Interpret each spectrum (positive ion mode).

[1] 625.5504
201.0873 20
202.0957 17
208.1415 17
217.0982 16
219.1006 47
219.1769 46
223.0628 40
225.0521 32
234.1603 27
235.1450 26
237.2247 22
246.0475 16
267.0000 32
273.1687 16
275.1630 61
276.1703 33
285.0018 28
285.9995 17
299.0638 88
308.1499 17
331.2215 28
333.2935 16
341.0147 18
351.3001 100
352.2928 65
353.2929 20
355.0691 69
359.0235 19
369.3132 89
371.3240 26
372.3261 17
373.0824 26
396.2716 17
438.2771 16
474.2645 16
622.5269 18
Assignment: Best ion formula, uncertain: C37H73N2O5+. Retention time: 9.1 min.

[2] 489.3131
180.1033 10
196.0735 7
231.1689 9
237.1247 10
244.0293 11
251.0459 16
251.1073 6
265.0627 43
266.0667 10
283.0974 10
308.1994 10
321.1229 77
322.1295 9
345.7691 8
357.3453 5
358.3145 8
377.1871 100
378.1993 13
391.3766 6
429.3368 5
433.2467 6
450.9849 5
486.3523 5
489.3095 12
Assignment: Best ion formula, uncertain: C29H46O4P+. This scan alone may not settle the call. Retention time: 8.8 min.
Annotated peaks: m/z 237.1247 C10H22O4P+; m/z 251.0459 C12H12O4P+; m/z 265.0627 C13H14O4P+; m/z 377.1871 C21H30O4P+; m/z 489.3095 C29H46O4P+ precursor

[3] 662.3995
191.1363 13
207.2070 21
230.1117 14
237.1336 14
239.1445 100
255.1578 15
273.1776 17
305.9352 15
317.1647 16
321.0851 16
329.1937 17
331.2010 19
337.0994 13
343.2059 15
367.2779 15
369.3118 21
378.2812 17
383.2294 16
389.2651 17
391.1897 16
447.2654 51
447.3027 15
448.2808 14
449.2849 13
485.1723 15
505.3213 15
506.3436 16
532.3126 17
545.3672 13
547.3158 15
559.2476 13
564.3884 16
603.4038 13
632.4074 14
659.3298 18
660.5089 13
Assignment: Best ion formula, uncertain: C33H57N3NaO9+. This scan alone may not settle the call. Retention time: 8.8 min.
Annotated peaks: m/z 230.1117 C7H17N3NaO4+; m/z 237.1336 C10H21O6+; m/z 273.1776 C11H26N2NaO4+; m/z 317.1647 C21H21N2O+; m/z 329.1937 C15H30NaO6+; m/z 331.2010 C19H27N2O3+; m/z 383.2294 C21H32N2NaO3+; m/z 447.2654 C19H40N2NaO8+; m/z 447.3027 C20H44N2NaO7+; m/z 448.2808 C24H38N3O5+

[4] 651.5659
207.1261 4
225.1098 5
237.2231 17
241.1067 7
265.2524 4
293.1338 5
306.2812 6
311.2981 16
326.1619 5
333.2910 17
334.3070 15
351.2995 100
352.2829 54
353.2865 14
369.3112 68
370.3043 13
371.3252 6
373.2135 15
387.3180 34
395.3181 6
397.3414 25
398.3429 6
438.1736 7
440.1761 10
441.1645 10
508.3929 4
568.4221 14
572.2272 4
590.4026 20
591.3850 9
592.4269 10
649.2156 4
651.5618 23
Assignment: Best ion formula, uncertain: C39H75N2O5+. Retention time: 9.1 min.
Annotated peaks: m/z 241.1067 C12H17O5+; m/z 265.2524 C18H33O+; m/z 333.2910 C21H37N2O+; m/z 351.2995 C21H39N2O2+; m/z 352.2829 C21H38NO3+; m/z 369.3112 C21H41N2O3+; m/z 371.3252 C21H43N2O3+; m/z 397.3414 C23H45N2O3+; m/z 651.5618 C39H75N2O5+ precursor
Candidates for C39H74N2O5 [M+H]+, with the chance of each: CCCCCCCCC=CCCCCCCCC(=O)OC(CCCCCCCC)CCCCCCC(=O)NC(CCCN)C(=O)O 14%; CCCCCC=CC(CCCCCCC(=O)NC(CCCN)C(=O)O)OC(=O)CCCCCCCCCCCCCCCCCC 4%; none of these 82%

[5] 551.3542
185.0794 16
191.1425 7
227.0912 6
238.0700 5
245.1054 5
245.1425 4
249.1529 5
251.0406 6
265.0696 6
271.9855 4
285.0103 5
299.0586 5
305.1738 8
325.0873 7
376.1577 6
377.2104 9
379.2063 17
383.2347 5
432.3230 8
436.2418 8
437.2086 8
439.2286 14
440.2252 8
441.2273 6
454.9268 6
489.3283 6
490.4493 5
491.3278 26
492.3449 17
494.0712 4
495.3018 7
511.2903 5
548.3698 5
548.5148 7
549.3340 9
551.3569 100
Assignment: Best ion formula, uncertain: C29H52NaO8+. Retention time: 9.0 min.

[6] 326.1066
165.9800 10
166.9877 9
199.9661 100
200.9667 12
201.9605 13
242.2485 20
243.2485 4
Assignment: Best ion formula, uncertain: C16H24NS3+. Retention time: 8.9 min.
Annotated peaks: m/z 199.9661 C7H6NS3+

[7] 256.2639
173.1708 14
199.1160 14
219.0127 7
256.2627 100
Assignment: Best ion formula, uncertain: C16H34NO+. Retention time: 9.1 min.

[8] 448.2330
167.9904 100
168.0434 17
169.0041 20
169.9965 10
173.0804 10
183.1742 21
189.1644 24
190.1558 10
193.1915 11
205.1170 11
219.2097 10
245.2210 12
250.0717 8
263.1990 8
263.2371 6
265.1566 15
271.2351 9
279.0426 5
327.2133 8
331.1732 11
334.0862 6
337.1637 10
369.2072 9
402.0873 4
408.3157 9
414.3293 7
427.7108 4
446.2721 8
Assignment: Likely formula C25H37NO2S2 ([M+H]+, ion C25H38NO2S2+). This scan alone may not settle the call. Retention time: 9.0 min.
Annotated peaks: m/z 168.0434 C11H6NO+; m/z 183.1742 C12H23O+; m/z 189.1644 C14H21+; m/z 219.2097 C16H27+; m/z 250.0717 C13H16NS2+; m/z 263.2371 C18H31O+; m/z 327.2133 C22H31S+; m/z 331.1732 C20H27O2S+; m/z 337.1637 C19H29OS2+
Candidates for C25H37NO2S2 [M+H]+, with the chance of each: CCCCCCC(O)CC=CCCCCCCCC(=O)Sc1nc2ccccc2s1 (in silico) 14%; none of these 86%

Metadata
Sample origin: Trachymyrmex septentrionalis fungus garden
MS platform: maXis
Sample: material: fungus garden; method: C18 reversed phase, ESI, maXis Q-TOF; extract: dichloromethane/methanol
Data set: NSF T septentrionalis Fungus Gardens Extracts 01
